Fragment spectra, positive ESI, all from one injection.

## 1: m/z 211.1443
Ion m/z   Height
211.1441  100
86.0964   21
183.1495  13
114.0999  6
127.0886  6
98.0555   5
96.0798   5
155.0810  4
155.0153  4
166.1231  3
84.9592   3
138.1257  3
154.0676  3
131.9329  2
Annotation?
C11H19N2O2+; most likely C11H18N2O2 as [M+H]+. No structure assigned. Likely class: Carboxylic acids and derivatives. Confidence 0.86. Elutes at 5.6 min.
Chance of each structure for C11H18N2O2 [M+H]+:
  Cyclo(proline-leucine), CC(C)CC1NC(=O)C2CCCN2C1=O, p=0.29
  none of these, p=0.71
Assigned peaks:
  86.0964 C5H12N+
  96.0798 C6H10N+
  155.0810 C7H11N2O2+ (C4H8 lost)
  166.1231 C10H16NO+ (CH3NO lost)
  183.1495 C10H19N2O+ (CO lost)
  211.1441 C11H19N2O2+ (precursor)

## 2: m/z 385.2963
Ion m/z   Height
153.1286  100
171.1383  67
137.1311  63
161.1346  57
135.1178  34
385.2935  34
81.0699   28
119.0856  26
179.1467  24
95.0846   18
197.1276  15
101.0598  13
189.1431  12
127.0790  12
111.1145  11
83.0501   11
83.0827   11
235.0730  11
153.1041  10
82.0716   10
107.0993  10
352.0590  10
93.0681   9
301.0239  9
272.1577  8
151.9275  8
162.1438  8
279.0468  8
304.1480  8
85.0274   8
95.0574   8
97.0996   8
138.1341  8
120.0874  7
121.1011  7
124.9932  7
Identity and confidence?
By mass alone: 171.1383 C10H19O2+, 121.1011 C9H13+, 119.0856 C9H11+, 101.0598 C5H9O2+, 81.0699 C6H9+. No confident formula. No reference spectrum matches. Elutes at 5.6 min.

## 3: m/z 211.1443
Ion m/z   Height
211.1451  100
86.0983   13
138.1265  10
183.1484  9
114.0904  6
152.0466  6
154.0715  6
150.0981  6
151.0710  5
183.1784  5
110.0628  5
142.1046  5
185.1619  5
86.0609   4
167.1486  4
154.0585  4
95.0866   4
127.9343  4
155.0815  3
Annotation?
The ion is C11H19N2O2+. Elutes at 5.6 min.

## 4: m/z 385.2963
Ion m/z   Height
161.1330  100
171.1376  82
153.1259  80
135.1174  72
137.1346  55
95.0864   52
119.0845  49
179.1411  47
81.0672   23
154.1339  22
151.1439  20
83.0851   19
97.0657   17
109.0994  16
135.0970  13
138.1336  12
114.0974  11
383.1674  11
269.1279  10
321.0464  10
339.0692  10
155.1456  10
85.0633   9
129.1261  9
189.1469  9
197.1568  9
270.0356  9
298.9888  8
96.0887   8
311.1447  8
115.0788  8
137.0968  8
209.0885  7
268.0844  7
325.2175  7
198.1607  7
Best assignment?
By mass alone: 171.1376 C10H19O2+, 154.1339 C8H16N3+, 83.0851 C6H11+. No confident formula. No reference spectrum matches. Elutes at 5.6 min.

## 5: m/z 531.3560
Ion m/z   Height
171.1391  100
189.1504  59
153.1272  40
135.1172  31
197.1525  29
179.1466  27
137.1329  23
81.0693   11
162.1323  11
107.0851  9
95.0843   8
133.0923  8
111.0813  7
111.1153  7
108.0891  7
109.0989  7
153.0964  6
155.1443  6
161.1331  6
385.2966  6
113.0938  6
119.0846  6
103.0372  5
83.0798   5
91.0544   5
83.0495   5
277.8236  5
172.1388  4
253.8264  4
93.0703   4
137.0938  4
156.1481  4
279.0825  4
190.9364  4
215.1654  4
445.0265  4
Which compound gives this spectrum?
By mass alone: 153.1272 C10H17O+, 137.1329 C10H17+, 135.1172 C10H15+, 107.0851 C8H11+, 81.0693 C6H9+. No confident formula. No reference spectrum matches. Elutes at 5.6 min.

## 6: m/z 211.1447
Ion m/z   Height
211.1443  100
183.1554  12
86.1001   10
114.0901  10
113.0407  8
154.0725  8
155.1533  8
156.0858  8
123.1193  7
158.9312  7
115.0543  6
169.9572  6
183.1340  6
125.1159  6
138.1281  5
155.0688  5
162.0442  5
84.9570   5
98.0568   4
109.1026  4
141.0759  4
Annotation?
Ion formula probably C11H19N2O2+. Elutes at 5.6 min.

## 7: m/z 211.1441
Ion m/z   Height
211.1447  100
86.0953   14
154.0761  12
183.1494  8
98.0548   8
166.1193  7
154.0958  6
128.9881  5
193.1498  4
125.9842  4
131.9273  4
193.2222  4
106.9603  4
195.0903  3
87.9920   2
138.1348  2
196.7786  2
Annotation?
Ion formula probably C11H19N2O2+. Elutes at 5.7 min.

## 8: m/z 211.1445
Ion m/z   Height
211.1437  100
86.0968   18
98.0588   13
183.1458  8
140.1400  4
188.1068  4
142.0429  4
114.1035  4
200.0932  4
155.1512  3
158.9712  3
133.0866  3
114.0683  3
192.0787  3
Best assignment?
C11H19N2O2+; most likely C11H18N2O2 as [M+H]+. No structure assigned. Elutes at 5.7 min.

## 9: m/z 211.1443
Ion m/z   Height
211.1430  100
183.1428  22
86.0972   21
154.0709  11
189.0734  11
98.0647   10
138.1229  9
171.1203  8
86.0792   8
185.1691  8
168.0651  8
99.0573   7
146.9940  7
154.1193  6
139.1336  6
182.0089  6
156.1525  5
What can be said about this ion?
Ion formula probably C11H19N2O2+. Elutes at 5.7 min.

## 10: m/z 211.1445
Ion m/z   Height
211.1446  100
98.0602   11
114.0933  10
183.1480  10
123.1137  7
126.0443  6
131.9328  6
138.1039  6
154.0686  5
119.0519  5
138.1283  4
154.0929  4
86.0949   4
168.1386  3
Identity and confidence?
Tentatively Cyclo(proline-leucine), CC(C)CC1NC(=O)C2CCCN2C1=O or a related isomer (C11H18N2O2, [M+H]+). Elutes at 5.8 min.

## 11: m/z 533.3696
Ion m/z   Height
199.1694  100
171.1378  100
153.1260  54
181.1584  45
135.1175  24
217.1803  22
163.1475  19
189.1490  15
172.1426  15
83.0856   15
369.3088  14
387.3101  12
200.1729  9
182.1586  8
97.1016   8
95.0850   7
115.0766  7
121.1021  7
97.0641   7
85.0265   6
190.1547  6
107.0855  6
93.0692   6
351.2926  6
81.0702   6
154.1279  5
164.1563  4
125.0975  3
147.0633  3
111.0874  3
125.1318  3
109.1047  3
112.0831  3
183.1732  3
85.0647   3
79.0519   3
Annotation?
Tentatively CCCCCCCCCC(CC(=O)OC(CCCCCCC)CC(=O)O)OC1OC(C)C(O)C(O)C1O or a related isomer (C28H52O9, [M+H]+). Likely class: Fatty Acyls. Confidence 0.52. Elutes at 5.9 min.
Chance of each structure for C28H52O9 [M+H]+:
  CCCCCCCCCC(CC(=O)OC(CCCCCCC)CC(=O)O)OC1OC(C)C(O)C(O)C1O, p=0.26
  CCCCCCCCCC(CC(=O)O)OC(=O)CC(CCCCCCC)OC1OC(C)C(O)C(O)C1O, p=0.18
  none of these, p=0.56
Assigned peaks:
  81.0702 C6H9+
  83.0856 C6H11+
  93.0692 C7H9+
  95.0850 C7H11+
  97.0641 C6H9O+
  97.1016 C7H13+
  107.0855 C8H11+
  135.1175 C10H15+
  163.1475 C12H19+
  171.1378 C10H19O2+
  181.1584 C12H21O+
  189.1490 C10H21O3+
  199.1694 C12H23O2+
  217.1803 C12H25O3+
  387.3101 C22H43O5+

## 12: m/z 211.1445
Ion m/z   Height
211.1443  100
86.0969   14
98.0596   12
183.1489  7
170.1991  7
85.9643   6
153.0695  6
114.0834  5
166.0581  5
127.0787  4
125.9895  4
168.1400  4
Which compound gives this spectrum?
C11H19N2O2+; most likely C11H18N2O2 as [M+H]+. No structure assigned. Elutes at 6.0 min.

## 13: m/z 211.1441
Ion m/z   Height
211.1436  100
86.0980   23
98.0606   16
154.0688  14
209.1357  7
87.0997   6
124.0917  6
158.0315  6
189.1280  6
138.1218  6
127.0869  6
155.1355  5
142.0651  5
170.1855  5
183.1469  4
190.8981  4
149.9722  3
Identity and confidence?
Ion formula probably C11H19N2O2+. Elutes at 6.0 min.

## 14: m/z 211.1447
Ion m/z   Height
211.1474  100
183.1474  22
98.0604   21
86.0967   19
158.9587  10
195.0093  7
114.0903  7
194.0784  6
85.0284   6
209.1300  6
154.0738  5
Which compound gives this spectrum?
By mass alone: 98.0604 C5H8NO+, 86.0967 C5H12N+, 85.0284 C4H5O2+. Commonly read as 86.0967 (leucine or isoleucine immonium), though other structures fit. No confident formula. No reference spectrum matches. Elutes at 6.1 min.

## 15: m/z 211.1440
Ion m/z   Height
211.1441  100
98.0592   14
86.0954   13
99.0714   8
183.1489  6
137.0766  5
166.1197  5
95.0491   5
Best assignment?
C11H19N2O2+; most likely C11H18N2O2 as [M+H]+. No structure assigned. Likely class: Carboxylic acids and derivatives. Confidence 0.80. Elutes at 6.1 min.
Assigned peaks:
  86.0954 C5H12N+
  95.0491 C6H7O+
  98.0592 C5H8NO+
  183.1489 C10H19N2O+ (CO lost)
  211.1441 C11H19N2O2+ (precursor)

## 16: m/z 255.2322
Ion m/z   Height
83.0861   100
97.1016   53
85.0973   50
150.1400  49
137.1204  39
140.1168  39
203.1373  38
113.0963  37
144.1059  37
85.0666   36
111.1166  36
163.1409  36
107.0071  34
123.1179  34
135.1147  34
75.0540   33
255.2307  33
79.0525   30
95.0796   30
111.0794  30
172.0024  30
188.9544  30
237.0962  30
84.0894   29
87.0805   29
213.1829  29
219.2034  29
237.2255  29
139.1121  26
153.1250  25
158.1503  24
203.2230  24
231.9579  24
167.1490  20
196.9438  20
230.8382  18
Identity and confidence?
The ion is C16H31O2+. Some main peaks are unassigned, so the spectrum may be mixed. Elutes at 6.1 min.

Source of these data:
Species named by the depositors: Homo sapiens
MS platform: maXis
Study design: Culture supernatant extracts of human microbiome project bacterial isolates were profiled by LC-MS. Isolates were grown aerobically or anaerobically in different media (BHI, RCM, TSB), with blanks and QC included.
Material: culture supernatant
Setting: aerobic
Method: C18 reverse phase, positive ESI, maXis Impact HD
Medium: reinforced clostridial medium
Extract: SPE, 100% methanol elution
Strain: Pseudomonas sp. 2 1 26
Title: HMP cultures full set
MassIVE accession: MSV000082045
